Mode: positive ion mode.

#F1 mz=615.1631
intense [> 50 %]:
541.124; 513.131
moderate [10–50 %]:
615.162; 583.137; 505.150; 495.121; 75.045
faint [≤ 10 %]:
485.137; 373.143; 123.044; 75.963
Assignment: Mass differences fit CH4O to 583.137. Formula: undetermined. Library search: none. RT = 5.6 min

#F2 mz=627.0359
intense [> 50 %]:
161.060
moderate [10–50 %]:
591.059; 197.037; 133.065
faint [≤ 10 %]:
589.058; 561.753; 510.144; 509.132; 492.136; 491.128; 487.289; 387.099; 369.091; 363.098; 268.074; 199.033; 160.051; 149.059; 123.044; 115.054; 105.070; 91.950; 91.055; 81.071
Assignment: Mass differences fit HCl to 591.059. Formula: undetermined. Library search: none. RT = 5.6 min

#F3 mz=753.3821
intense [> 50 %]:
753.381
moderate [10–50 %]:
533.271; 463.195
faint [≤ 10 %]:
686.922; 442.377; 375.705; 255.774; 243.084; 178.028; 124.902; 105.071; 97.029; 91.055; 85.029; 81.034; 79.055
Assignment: Ion C40H58NaO12+, likely [M+Na]+ of C40H58O12; structure open. Confidence 0.71. RT = 5.6 min.
Candidates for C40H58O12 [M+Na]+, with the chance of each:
C=C1CC2CCC34CC5OC6C(OC7CCC(CC(=O)CC8C(CC9OC(CCC1O2)CC(C)C9=C)OC(CC(O)CO)C8OC)OC7C6O3)C5O4, p=39%
C=C1CC2CCC34CC5OC6(CC7OC(CCC7OC6C5O3)CC(=O)CC3C(CC5OC(CCC1O2)CC(C)C5=C)OC(CC(O)CO)C3OC)O4, p=3%
C=C1CC2CCC34CC5OC6C(CC7CCC(CC(=O)OC8C(CC9OC(CCC1O2)CC(C)C9=C)OC(CC(O)CO)C8OC)OC7C6O3)C5O4, p=3%
not listed, p=55%
Fragment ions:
79.055 = C6H7+
81.034 = C5H5O+
85.029 = C4H5O2+
91.055 = C7H7+
97.029 = C5H5O2+
105.071 = C8H9+
243.084 = C9H16NaO6+
463.195 = C22H32NaO9+
753.381 = C40H58NaO12+ (precursor)

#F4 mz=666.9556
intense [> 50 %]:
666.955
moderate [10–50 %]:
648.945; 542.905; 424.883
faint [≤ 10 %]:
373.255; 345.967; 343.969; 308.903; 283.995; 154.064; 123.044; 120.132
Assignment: Likely inorganic or metal-containing ion. Confidence 0.65. RT = 6.1 min

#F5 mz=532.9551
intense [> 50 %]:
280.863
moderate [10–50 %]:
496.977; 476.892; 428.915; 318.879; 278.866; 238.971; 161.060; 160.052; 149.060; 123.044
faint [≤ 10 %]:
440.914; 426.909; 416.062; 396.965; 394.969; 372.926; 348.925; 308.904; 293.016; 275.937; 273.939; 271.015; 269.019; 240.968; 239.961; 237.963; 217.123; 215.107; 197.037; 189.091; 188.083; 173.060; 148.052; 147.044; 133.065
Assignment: Likely inorganic or metal-containing ion. Confidence 0.80. RT = 6.2 min

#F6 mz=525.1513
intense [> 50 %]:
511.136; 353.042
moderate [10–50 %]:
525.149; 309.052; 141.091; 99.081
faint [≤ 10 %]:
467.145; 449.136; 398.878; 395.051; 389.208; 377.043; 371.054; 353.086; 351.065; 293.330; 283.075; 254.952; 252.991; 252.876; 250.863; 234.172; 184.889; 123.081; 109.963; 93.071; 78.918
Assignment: Formula: undetermined. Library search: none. RT = 6.3 min

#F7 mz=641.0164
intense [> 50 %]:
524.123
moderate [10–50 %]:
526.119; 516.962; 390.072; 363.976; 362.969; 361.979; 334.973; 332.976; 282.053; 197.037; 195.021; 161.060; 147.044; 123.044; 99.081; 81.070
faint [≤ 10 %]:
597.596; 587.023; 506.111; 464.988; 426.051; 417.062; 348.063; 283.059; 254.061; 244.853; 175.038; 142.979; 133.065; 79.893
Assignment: Formula: undetermined. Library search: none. RT = 6.3 min

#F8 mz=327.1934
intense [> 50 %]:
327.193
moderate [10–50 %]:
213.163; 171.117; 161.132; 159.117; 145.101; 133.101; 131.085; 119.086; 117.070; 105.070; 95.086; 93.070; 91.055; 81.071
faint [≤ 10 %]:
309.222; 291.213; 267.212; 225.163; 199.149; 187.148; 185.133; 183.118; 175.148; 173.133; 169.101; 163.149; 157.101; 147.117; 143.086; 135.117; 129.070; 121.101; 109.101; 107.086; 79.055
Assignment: Best ion formula, uncertain: C19H28NaO3+. Confidence 0.84. RT = 6.4 min.
Candidates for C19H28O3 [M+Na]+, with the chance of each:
11beta,17beta-dihydroxyandrost-4-ene-3-one, CC12CCC(=O)C=C1CCC1C2C(O)CC2(C)C(O)CCC12, p=7%
15-Hydroxytestosterone, CC12CCC(=O)C=C1CCC1C2CCC2(C)C(O)CC(O)C12, p=4%
not listed, p=89%
Fragment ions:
79.055 = C6H7+
81.071 = C6H9+
91.055 = C7H7+
93.070 = C7H9+
95.086 = C7H11+
105.070 = C8H9+
107.086 = C8H11+
109.101 = C8H13+
117.070 = C9H9+
119.086 = C9H11+
121.101 = C9H13+
129.070 = C10H9+ (C9H19NaO3 lost)
131.085 = C10H11+ (C9H17NaO3 lost)
133.101 = C10H13+ (C9H15NaO3 lost)
135.117 = C10H15+ (C9H13NaO3 lost)
143.086 = C11H11+ (C8H17NaO3 lost)
145.101 = C11H13+ (C8H15NaO3 lost)
147.117 = C11H15+ (C8H13NaO3 lost)
157.101 = C12H13+ (C7H15NaO3 lost)
159.117 = C12H15+ (C7H13NaO3 lost)
161.132 = C12H17+ (C7H11NaO3 lost)
163.149 = C12H19+ (C7H9NaO3 lost)
169.101 = C13H13+ (C6H15NaO3 lost)
171.117 = C13H15+ (C6H13NaO3 lost)
173.133 = C13H17+ (C6H11NaO3 lost)
175.148 = C13H19+ (C6H9NaO3 lost)
183.118 = C14H15+ (C5H13NaO3 lost)
185.133 = C14H17+ (C5H11NaO3 lost)
187.148 = C14H19+ (C5H9NaO3 lost)
199.149 = C15H19+ (C4H9NaO3 lost)
225.163 = C17H21+ (C2H7NaO3 lost)
327.193 = C19H28NaO3+ (precursor)

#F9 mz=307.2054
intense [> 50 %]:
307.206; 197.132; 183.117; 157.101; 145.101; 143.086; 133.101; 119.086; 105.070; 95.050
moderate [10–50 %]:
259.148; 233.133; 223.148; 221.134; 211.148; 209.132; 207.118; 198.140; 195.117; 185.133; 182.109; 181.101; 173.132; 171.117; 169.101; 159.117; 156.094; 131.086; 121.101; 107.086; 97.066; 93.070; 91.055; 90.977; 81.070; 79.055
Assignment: Best ion formula, uncertain: C22H27O+. Confidence 0.81. RT = 6.4 min.
Fragment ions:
79.055 = C6H7+
81.070 = C6H9+
91.055 = C7H7+
93.070 = C7H9+
95.050 = C6H7O+
97.066 = C6H9O+
105.070 = C8H9+
107.086 = C8H11+
119.086 = C9H11+ (C13H16O lost)
121.101 = C9H13+ (C13H14O lost)
131.086 = C10H11+ (C12H16O lost)
133.101 = C10H13+ (C12H14O lost)
143.086 = C11H11+ (C11H16O lost)
145.101 = C11H13+ (C11H14O lost)
156.094 = C12H12+•
157.101 = C12H13+ (C10H14O lost)
159.117 = C12H15+ (C10H12O lost)
169.101 = C13H13+ (C9H14O lost)
171.117 = C13H15+ (C9H12O lost)
173.132 = C13H17+ (C9H10O lost)
181.101 = C14H13+ (C8H14O lost)
182.109 = C14H14+•
183.117 = C14H15+ (C8H12O lost)
185.133 = C14H17+ (C8H10O lost)
195.117 = C15H15+ (C7H12O lost)
197.132 = C15H17+ (C7H10O lost)
198.140 = C15H18+•
207.118 = C16H15+ (C6H12O lost)
209.132 = C16H17+ (C6H10O lost)
211.148 = C16H19+ (C6H8O lost)
221.134 = C17H17+ (C5H10O lost)
223.148 = C17H19+ (C5H8O lost)
233.133 = C18H17+ (C4H10O lost)
259.148 = C20H19+ (C2H8O lost)
307.206 = C22H27O+ (precursor)

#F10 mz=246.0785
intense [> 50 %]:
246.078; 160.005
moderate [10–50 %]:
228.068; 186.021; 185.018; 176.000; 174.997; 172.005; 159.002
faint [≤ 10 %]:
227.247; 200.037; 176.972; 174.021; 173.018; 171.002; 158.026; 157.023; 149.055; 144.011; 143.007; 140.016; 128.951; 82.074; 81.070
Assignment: Mass differences fit H2O to 228.068. Formula: undetermined. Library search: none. RT = 6.5 min

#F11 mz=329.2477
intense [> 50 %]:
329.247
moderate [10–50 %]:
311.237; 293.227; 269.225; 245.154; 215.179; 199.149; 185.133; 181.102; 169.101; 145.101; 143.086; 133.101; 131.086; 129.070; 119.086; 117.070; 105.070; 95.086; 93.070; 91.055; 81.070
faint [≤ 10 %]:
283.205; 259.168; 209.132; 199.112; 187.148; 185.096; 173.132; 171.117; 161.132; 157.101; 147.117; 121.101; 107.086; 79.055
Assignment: Probably FA 22:5;O, C22H34O3, as [M+H-H2O]+. Confidence 0.79. RT = 6.7 min.
Fragment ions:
79.055 = C6H7+
81.070 = C6H9+
91.055 = C7H7+
93.070 = C7H9+
95.086 = C7H11+
105.070 = C8H9+
107.086 = C8H11+
117.070 = C9H9+
119.086 = C9H11+
121.101 = C9H13+
129.070 = C10H9+
131.086 = C10H11+ (C12H22O2 lost)
133.101 = C10H13+ (C12H20O2 lost)
143.086 = C11H11+ (C11H22O2 lost)
145.101 = C11H13+ (C11H20O2 lost)
147.117 = C11H15+ (C11H18O2 lost)
157.101 = C12H13+ (C10H20O2 lost)
161.132 = C12H17+ (C10H16O2 lost)
169.101 = C13H13+ (C9H20O2 lost)
171.117 = C13H15+ (C9H18O2 lost)
173.132 = C13H17+ (C9H16O2 lost)
185.096 = C13H13O+ (C9H20O lost)
185.133 = C14H17+ (C8H16O2 lost)
187.148 = C14H19+ (C8H14O2 lost)
199.112 = C14H15O+ (C8H18O lost)
199.149 = C15H19+ (C7H14O2 lost)
215.179 = C16H23+ (C6H10O2 lost)
245.154 = C16H21O2+ (C6H12 lost)
293.227 = C22H29+ (2 H2O lost)
311.237 = C22H31O+ (H2O lost)
329.247 = C22H33O2+ (precursor)

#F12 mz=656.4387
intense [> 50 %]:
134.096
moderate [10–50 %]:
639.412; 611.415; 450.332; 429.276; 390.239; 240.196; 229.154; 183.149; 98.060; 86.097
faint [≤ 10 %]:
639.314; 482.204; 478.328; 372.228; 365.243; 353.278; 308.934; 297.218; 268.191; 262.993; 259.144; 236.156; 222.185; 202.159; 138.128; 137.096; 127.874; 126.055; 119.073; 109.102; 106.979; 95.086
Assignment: Best ion formula, uncertain: C36H58N5O6+. Confidence 0.53. RT = 6.8 min.
Fragment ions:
86.097 = C5H12N+
95.086 = C7H11+
98.060 = C5H8NO+
109.102 = C8H13+
126.055 = C6H8NO2+
134.096 = C9H12N+
138.128 = C9H16N+
183.149 = C10H19N2O+
202.159 = C14H20N+
222.185 = C14H24NO+
229.154 = C11H21N2O3+
240.196 = C14H26NO2+
259.144 = C15H19N2O2+
268.191 = C15H26NO3+
297.218 = C16H29N2O3+
372.228 = C21H30N3O3+
390.239 = C21H32N3O4+
429.276 = C25H37N2O4+
478.328 = C26H44N3O5+ (C10H14N2O lost)
639.412 = C36H55N4O6+ (NH3 lost)

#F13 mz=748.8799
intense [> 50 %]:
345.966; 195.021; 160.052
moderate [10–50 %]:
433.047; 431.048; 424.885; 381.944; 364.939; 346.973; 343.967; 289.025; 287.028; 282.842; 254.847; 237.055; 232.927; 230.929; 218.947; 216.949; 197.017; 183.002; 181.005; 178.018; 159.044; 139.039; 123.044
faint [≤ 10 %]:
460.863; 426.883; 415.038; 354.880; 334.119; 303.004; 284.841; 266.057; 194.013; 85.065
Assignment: Formula: undetermined. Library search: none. RT = 7.1 min

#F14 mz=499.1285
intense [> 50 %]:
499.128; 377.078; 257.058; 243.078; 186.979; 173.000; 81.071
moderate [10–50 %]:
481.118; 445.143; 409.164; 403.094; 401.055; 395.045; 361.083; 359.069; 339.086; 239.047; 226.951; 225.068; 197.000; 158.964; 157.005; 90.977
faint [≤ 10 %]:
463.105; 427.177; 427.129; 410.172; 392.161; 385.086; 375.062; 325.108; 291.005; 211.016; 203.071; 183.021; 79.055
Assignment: Ranked ion formulas (unconfirmed): C24H29KO7P+ 0.24. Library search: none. RT = 7.2 min

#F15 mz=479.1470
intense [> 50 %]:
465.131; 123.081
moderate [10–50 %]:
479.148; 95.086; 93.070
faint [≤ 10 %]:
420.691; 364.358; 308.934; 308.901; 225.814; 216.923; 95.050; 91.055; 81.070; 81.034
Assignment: Ranked ion formulas (unconfirmed): C23H28O9P+ 0.19. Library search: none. RT = 7.7 min

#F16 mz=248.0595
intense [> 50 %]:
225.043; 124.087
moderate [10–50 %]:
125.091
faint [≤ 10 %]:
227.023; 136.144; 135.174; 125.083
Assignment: Likely siloxane background ion. Confidence 0.95. RT = 7.9 min

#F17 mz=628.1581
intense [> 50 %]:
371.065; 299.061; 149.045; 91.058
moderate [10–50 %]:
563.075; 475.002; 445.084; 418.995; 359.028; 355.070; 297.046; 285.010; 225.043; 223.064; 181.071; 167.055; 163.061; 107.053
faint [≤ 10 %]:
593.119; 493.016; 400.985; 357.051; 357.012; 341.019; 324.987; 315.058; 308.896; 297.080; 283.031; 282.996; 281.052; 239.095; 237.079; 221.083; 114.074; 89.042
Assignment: Likely siloxane background ion. Confidence 0.95. RT = 11.0 min

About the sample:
Species: Stachytarpheta cayennensis
Instrument: Q Exactive
Extract: methanol-water (4:1)
Method: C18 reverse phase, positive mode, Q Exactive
Latitude and longitude as deposited: 21.64 N, 158.07 W
Material: plant
Project: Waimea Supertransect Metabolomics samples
